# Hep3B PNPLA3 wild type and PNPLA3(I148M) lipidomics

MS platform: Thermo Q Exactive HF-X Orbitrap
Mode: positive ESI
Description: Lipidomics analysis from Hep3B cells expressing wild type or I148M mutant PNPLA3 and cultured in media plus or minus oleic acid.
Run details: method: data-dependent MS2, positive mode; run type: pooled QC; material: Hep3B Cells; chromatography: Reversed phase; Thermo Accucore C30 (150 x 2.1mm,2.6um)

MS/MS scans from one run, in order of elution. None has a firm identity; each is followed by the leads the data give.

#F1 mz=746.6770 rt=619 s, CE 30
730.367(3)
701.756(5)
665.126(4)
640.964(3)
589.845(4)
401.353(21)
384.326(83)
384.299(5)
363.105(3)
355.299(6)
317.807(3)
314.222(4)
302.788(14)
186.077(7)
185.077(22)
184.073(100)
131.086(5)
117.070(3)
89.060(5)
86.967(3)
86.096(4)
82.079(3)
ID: No confident match or formula.

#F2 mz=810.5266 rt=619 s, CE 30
701.242(17)
469.328(10)
434.441(9)
413.193(9)
411.023(12)
407.340(11) (C25H45NO3+•)
357.046(10)
344.157(9)
339.289(35)
302.789(40)
245.160(9)
205.846(11)
186.077(23)
185.076(14)
184.073(100) (C5H15NO4P+)
161.132(10) (C12H17+)
154.085(8)
123.117(10) (C9H15+)
121.101(13) (C9H13+)
91.055(15) (C7H7+)
81.070(13) (C6H9+)
75.085(9)
ID: C44H77NO10P+; most likely C44H76NO10P as [M+H]+. No structure assigned. Confidence 0.75.

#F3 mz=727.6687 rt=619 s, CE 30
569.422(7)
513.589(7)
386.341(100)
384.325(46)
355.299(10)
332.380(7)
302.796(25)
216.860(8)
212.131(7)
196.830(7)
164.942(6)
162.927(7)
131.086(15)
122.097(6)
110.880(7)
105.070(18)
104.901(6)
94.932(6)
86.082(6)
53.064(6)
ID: Not annotated.

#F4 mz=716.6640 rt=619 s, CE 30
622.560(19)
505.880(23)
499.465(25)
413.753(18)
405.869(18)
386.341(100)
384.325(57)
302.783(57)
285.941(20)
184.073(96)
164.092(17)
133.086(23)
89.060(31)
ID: Unassigned.

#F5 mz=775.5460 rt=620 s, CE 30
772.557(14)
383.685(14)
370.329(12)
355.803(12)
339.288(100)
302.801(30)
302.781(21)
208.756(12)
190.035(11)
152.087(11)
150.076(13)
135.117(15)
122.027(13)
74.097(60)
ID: Best ion formula, uncertain: C42H80O10P+. This scan alone may not settle the call. Some main peaks are unassigned, so the spectrum may be mixed.

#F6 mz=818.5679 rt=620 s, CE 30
748.654(5)
741.862(5)
732.510(6)
717.378(11)
717.288(5)
486.191(6)
441.160(6)
400.761(5)
302.804(14)
302.784(31)
268.033(5)
191.115(6)
185.918(5)
184.073(100) (C5H15NO4P+)
106.044(6)
86.097(6) (C5H12N+)
67.895(5)
ID: Best ion formula, uncertain: C47H81NO8P+. Confidence 0.74.

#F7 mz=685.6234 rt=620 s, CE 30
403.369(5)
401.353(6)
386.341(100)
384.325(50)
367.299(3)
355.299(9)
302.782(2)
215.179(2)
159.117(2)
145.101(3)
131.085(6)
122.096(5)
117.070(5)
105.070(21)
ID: Best ion formula, uncertain: C44H81N2O3+.

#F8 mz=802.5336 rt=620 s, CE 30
702.498(13)
619.469(70) (C32H69NaO7P+ (loss of C12H9NO))
557.506(8)
403.135(9)
313.274(15) (C19H37O3+)
302.801(18)
302.780(11)
214.052(8)
202.153(7)
184.928(7)
184.073(9)
146.982(100) (C2H5NaO4P+)
119.888(7)
108.127(7)
86.097(30) (C5H12N+)
ID: Best ion formula, uncertain: C44H78NNaO8P+. Confidence 0.66.

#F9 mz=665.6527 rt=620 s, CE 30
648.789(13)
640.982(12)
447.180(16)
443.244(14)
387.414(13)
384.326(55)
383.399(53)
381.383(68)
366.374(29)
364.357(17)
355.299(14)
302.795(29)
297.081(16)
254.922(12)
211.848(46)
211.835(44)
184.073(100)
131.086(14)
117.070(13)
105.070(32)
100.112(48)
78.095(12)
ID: No confident match or formula. The spectrum may be mixed.

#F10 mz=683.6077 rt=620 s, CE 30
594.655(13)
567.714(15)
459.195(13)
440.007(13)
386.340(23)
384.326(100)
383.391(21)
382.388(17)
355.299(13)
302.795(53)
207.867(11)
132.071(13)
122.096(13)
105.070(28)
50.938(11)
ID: No annotation.

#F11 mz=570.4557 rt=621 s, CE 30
507.375(21)
440.182(23)
347.993(20)
333.309(24)
302.799(80)
302.778(48)
133.086(65) (C6H13O3+)
95.086(43) (C7H11+)
89.060(100) (C4H9O2+)
81.070(23) (C6H9+)
71.086(32) (C5H11+)
69.071(25) (C5H9+)
68.939(24)
51.942(20)
ID: Best ion formula, uncertain: C29H64NO9+. This spectrum alone may not be enough to confirm it. Confidence 0.75. The spectrum may be mixed.
Structure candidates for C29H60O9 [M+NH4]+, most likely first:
- 0.14 CCCCCCCCCCCCCOCCOCCOCCOCCOCCOCCOCCOCCO
- 0.86 not listed

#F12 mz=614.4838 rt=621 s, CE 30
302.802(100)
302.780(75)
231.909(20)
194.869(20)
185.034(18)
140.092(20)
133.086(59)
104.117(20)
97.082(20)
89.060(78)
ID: Unknown.

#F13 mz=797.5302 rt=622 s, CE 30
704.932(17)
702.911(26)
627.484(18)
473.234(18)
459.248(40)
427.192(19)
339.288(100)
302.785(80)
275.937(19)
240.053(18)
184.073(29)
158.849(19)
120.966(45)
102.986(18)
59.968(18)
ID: The ion is C42H79NaO10P+. Another ion of the same compound would help confirm this.

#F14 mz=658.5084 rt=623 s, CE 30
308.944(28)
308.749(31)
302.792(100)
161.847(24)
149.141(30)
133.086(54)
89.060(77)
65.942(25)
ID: Best ion formula, uncertain: C33H72NO11+. Some main peaks are unassigned, so the spectrum may be mixed.

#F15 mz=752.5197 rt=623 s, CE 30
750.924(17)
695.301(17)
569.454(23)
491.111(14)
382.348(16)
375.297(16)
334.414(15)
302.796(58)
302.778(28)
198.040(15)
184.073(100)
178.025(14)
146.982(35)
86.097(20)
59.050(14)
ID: Not annotated.
